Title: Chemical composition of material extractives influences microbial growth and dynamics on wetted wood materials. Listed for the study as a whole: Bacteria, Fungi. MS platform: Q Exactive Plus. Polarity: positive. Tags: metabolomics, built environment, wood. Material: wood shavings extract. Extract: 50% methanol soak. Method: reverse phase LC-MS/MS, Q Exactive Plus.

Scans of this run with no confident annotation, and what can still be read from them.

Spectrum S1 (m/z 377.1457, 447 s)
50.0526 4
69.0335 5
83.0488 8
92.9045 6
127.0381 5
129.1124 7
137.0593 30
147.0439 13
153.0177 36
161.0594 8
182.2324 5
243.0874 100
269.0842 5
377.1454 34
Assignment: Likely Riboflavin, Cc1cc2nc3c(=O)[nH]c(=O)nc-3n(CC(O)C(O)C(O)CO)c2cc1C (C17H20N4O6, [M+H]+). Class: Pteridines and derivatives. (p = 0.85).
Assigned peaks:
69.0335 = C4H5O+
83.0488 = C5H7O+
127.0381 = C6H7O3+
129.1124 = C5H13N4+
137.0593 = C8H9O2+
147.0439 = C9H7O2+
153.0177 = C7H5O4+
161.0594 = C10H9O2+
243.0874 = C12H11N4O2+ (*n1c2nc(=O)[nH]c(=O)c-2nc2cc(C)c(C)cc21)
377.1454 = C17H21N4O6+ precursor
Ranked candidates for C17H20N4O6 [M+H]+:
Riboflavin, Cc1cc2nc3c(=O)[nH]c(=O)nc-3n(CC(O)C(O)C(O)CO)c2cc1C: 0.85
Cc1cccc2c1nc1c(=O)n(C)c(=O)nc-1n2CC(O)C(O)C(O)CO: 0.04
none of these: 0.11

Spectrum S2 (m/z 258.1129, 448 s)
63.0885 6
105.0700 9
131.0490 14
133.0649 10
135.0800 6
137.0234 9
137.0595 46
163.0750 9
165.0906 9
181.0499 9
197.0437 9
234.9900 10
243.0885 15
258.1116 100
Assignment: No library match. Tentative formulas, best first: C15H16NO3+ 0.53. If right, neutral C15H15NO3, [M+H]+. Under C15H16NO3+: peaks explained: 165.0906 C10H13O2+, 163.0750 C10H11O2+, 137.0595 C8H9O2+, 137.0234 C7H5O3+, 135.0800 C9H11O+, 133.0649 C9H9O+, 131.0490 C9H7O+, 105.0700 C8H9+.

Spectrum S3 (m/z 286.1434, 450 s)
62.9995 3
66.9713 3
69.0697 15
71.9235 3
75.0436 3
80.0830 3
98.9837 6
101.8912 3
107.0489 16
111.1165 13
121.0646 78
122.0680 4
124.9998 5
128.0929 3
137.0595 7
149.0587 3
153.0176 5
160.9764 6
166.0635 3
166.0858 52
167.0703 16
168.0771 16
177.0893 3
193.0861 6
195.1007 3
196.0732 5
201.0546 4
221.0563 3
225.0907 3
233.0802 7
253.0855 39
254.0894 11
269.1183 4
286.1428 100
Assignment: Likely formula C17H19NO3 ([M+H]+, ion C17H20NO3+). (p = 0.75).
Assigned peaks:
69.0697 = C5H9+
107.0489 = C7H7O+
111.1165 = C8H15+
121.0646 = C8H9O+
137.0595 = C8H9O2+
149.0587 = C9H9O2+
166.0858 = C9H12NO2+
167.0703 = C9H11O3+
168.0771 = C9H12O3+•
193.0861 = C11H13O3+ (loss of C6H7N)
201.0546 = C12H9O3+ (loss of C5H11N)
225.0907 = C15H13O2+ (loss of C2H7NO)
286.1428 = C17H20NO3+ precursor

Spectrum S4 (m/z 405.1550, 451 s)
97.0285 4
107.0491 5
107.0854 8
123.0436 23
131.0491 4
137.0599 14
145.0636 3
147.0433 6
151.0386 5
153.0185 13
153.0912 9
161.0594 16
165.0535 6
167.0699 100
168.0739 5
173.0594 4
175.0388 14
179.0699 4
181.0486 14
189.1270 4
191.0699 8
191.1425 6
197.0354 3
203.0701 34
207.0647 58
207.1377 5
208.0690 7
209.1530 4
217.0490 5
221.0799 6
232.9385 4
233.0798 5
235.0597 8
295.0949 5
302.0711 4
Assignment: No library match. Tentative formulas, best first: C22H21N4O4+ 0.50; C21H25O8+ 0.35. By mass alone: 153.0912 C9H13O2+, 137.0599 C8H9O2+, 123.0436 C7H7O2+, 107.0854 C8H11+.

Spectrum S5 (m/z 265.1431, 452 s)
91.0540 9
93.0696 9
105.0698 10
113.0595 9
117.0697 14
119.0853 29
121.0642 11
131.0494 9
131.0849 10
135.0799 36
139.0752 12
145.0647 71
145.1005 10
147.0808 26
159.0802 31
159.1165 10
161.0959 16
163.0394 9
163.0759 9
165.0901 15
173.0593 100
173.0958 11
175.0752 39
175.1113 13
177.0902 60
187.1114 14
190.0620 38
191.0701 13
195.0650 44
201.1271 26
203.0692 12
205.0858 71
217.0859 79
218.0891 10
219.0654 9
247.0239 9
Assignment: Likely formula C15H20O4 ([M+H]+, ion C15H21O4+). (p = 0.92).
Assigned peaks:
91.0540 = C7H7+
93.0696 = C7H9+
105.0698 = C8H9+
113.0595 = C6H9O2+
117.0697 = C9H9+
119.0853 = C9H11+
121.0642 = C8H9O+
131.0494 = C9H7O+
131.0849 = C10H11+
135.0799 = C9H11O+
139.0752 = C8H11O2+
145.0647 = C10H9O+
145.1005 = C11H13+
147.0808 = C10H11O+
159.0802 = C11H11O+
159.1165 = C12H15+
161.0959 = C11H13O+
163.0394 = C9H7O3+
163.0759 = C10H11O2+
165.0901 = C10H13O2+
173.0958 = C12H13O+ (loss of C3H8O3)
175.0752 = C11H11O2+ (loss of C4H10O2)
175.1113 = C12H15O+ (loss of C3H6O3)
177.0902 = C11H13O2+ (loss of C4H8O2)
187.1114 = C13H15O+ (loss of C2H6O3)
190.0620 = C11H10O3+•
191.0701 = C11H11O3+ (loss of C4H10O)
195.0650 = C10H11O4+ (loss of C5H10)
201.1271 = C14H17O+ (loss of CH2O2 + H2O)
203.0692 = C12H11O3+ (loss of C3H10O)
205.0858 = C12H13O3+ (loss of C3H8O)
217.0859 = C13H13O3+ (loss of C2H8O)

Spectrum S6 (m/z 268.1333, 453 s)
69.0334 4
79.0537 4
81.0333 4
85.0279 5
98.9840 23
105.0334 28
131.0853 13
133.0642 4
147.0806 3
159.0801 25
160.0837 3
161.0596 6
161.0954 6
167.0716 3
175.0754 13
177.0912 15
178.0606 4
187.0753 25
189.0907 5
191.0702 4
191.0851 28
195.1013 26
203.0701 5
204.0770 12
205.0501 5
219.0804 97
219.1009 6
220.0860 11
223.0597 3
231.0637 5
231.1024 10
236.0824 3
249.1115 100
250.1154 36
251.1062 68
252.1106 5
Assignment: Likely formula C17H14O2 ([M+NH4]+, ion C17H18NO2+). (p = 0.78).
Assigned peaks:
69.0334 = C4H5O+
81.0333 = C5H5O+
85.0279 = C4H5O2+
105.0334 = C7H5O+
131.0853 = C10H11+
159.0801 = C11H11O+
161.0596 = C10H9O2+
161.0954 = C11H13O+
175.0754 = C11H11O2+ (loss of C6H7N)
177.0912 = C11H13O2+ (loss of C6H5N)
187.0753 = C12H11O2+ (loss of C5H7N)
189.0907 = C12H13O2+ (loss of C5H5N)
191.0851 = C15H11+ (loss of C2H7NO2)
219.0804 = C16H11O+ (loss of CH7NO)
251.1062 = C17H15O2+ (loss of NH3)

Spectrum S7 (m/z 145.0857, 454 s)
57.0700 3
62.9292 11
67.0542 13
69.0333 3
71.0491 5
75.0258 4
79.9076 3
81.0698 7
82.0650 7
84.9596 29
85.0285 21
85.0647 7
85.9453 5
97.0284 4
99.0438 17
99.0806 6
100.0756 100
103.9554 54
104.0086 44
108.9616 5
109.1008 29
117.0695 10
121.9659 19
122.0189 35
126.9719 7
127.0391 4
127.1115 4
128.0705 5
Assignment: Likely formula C7H12O3 ([M+H]+, ion C7H13O3+). Much of the strong signal is not assigned to this ion.

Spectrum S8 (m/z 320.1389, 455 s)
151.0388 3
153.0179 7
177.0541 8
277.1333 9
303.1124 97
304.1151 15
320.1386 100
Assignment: Likely formula C19H17N3O2 ([M+H]+, ion C19H18N3O2+). (p = 0.80).
Assigned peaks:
277.1333 = C18H17N2O+ (loss of HNCO)
303.1124 = C19H15N2O2+ (loss of NH3)
320.1386 = C19H18N3O2+ precursor

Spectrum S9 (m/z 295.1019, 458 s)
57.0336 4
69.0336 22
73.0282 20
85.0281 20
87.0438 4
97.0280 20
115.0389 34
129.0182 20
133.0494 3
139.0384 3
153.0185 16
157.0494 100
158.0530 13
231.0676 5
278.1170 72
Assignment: Tentative composition C11H19O9+. (p = 0.53).
Assigned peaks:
57.0336 = C3H5O+
69.0336 = C4H5O+
73.0282 = C3H5O2+
85.0281 = C4H5O2+
97.0280 = C5H5O2+
115.0389 = C5H7O3+
129.0182 = C5H5O4+
153.0185 = C7H5O4+
157.0494 = C7H9O4+

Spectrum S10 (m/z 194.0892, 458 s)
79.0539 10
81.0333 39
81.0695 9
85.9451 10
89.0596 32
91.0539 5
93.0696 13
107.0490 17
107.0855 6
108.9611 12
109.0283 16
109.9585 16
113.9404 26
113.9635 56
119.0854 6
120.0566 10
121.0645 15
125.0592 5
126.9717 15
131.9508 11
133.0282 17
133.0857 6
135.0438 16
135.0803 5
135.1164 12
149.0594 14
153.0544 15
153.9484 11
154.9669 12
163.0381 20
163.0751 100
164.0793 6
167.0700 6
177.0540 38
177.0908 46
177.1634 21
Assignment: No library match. No confident formula. By mass alone: 133.0857 C6H13O3+, 125.0592 C7H9O2+, 89.0596 C4H9O2+, 81.0333 C5H5O+.

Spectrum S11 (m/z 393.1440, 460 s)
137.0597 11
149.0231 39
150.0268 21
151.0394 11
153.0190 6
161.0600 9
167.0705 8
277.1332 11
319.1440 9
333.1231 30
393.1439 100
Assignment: Tentative composition C22H21N2O5+. (p = 0.85).
Assigned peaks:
137.0597 = C8H9O2+
149.0231 = C8H5O3+
151.0394 = C8H7O3+
153.0190 = C7H5O4+
161.0600 = C10H9O2+
167.0705 = C9H11O3+
277.1332 = C18H17N2O+
319.1440 = C20H19N2O2+ (loss of C2H2O3)
333.1231 = C20H17N2O3+ (loss of C2H4O2)
393.1439 = C22H21N2O5+ precursor
Ranked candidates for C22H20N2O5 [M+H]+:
7-Ethyl-10-hydroxycamptothecin, CCc1c2c(nc3ccc(O)cc13)-c1cc3c(c(=O)n1C2)COC(=O)C3(O)CC: 0.20
CCC1(O)CC(=O)OCc2c1cc1n(c2=O)Cc2cc3cc(OC)ccc3nc2-1: 0.10
COc1cc(C=Cc2cc(C=Cc3ccc(O)c(OC)c3)[nH]c(=O)n2)ccc1O: 0.03
none of these: 0.67

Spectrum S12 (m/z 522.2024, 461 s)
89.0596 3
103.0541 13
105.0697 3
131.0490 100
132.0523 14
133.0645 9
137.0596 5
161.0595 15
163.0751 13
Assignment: Tentative composition C26H33O11+. What was isolated is the M+1 isotope of that ion. (p = 0.84)

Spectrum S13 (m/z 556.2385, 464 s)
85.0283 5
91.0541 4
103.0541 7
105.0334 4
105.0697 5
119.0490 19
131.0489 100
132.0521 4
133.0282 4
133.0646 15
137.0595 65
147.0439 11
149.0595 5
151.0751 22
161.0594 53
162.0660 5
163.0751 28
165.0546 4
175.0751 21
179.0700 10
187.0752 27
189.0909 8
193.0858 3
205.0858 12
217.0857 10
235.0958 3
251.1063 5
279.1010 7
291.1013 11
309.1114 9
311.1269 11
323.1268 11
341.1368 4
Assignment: Tentatively COc1cc(C(OC2OC(CO)C(O)C(O)C2O)C(CO)Oc2ccc(C=CCO)cc2OC)ccc1O or a related isomer (C26H34O12, [M+NH4]+). (p = 0.53).
Assigned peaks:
85.0283 = C4H5O2+
91.0541 = C7H7+
103.0541 = C8H7+
105.0334 = C7H5O+
105.0697 = C8H9+
119.0490 = C8H7O+
131.0489 = C9H7O+
133.0646 = C9H9O+
137.0595 = C8H9O2+
147.0439 = C9H7O2+
149.0595 = C9H9O2+
151.0751 = C9H11O2+
161.0594 = C10H9O2+
163.0751 = C10H11O2+
165.0546 = C9H9O3+
175.0751 = C11H11O2+
179.0700 = C10H11O3+
187.0752 = C12H11O2+
189.0909 = C12H13O2+
205.0858 = C12H13O3+
217.0857 = C13H13O3+
251.1063 = C17H15O2+
279.1010 = C18H15O3+
291.1013 = C19H15O3+
Ranked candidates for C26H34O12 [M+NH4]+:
Citrusin A, COc1cc(C=CCO)ccc1OC(CO)C(O)c1ccc(OC2OC(CO)C(O)C(O)C2O)c(OC)c1: 0.30
COc1ccc(C(OC2OC(CO)C(O)C(O)C2O)C(CO)Oc2ccc(C=CCO)cc2OC)cc1O: 0.13
COc1cc(C(OC2OC(CO)C(O)C(O)C2O)C(CO)Oc2ccc(C=CCO)cc2OC)ccc1O: 0.11
COc1cc(C(O)C(CO)Oc2ccc(C=CCOC3OC(CO)C(O)C(O)C3O)cc2OC)ccc1O: 0.07
COc1cc(C(O)C(COC2OC(CO)C(O)C(O)C2O)Oc2ccc(C=CCO)cc2OC)ccc1O: 0.07
none of these: 0.32

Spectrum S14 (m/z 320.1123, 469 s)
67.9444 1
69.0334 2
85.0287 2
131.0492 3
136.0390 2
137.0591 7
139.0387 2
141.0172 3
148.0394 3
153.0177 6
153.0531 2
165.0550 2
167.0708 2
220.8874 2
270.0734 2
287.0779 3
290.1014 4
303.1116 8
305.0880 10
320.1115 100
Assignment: Tentative composition C16H18NO6+. (p = 0.73).
Assigned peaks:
69.0334 = C4H5O+
85.0287 = C4H5O2+
131.0492 = C9H7O+
136.0390 = C7H6NO2+
137.0591 = C8H9O2+
139.0387 = C7H7O3+
141.0172 = C6H5O4+
148.0394 = C8H6NO2+
153.0177 = C7H5O4+
165.0550 = C9H9O3+
167.0708 = C9H11O3+
287.0779 = C15H13NO5+•
290.1014 = C15H16NO5+ (loss of CH2O)
305.0880 = C15H15NO6+•
320.1115 = C16H18NO6+ precursor

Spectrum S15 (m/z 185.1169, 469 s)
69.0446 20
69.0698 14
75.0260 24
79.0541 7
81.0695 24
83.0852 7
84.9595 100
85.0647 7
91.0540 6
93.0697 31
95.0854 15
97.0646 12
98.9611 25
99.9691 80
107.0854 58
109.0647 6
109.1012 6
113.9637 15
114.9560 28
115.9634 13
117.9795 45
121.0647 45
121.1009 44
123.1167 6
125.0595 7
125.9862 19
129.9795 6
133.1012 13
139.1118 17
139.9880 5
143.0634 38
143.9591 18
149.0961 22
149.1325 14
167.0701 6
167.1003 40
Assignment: Ion formula C10H17O3+; adduct and structure open. This ion alone may not settle the call. Much of the strong signal is not assigned to this ion.

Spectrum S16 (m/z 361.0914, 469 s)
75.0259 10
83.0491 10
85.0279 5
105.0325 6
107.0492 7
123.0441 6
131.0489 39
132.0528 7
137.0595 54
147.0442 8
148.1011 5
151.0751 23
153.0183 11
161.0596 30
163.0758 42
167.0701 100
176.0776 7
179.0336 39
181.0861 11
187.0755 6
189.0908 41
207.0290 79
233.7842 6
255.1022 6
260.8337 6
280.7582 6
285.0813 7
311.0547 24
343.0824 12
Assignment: Likely formula C18H16O8 ([M+H]+, ion C18H17O8+). (p = 0.81).
Assigned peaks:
83.0491 = C5H7O+
85.0279 = C4H5O2+
105.0325 = C7H5O+
107.0492 = C7H7O+
123.0441 = C7H7O2+
131.0489 = C9H7O+
137.0595 = C8H9O2+
147.0442 = C9H7O2+
151.0751 = C9H11O2+
153.0183 = C7H5O4+
161.0596 = C10H9O2+
163.0758 = C10H11O2+
167.0701 = C9H11O3+
179.0336 = C9H7O4+
181.0861 = C10H13O3+
187.0755 = C12H11O2+
189.0908 = C12H13O2+
207.0290 = C10H7O5+
311.0547 = C17H11O6+ (loss of CH6O2)
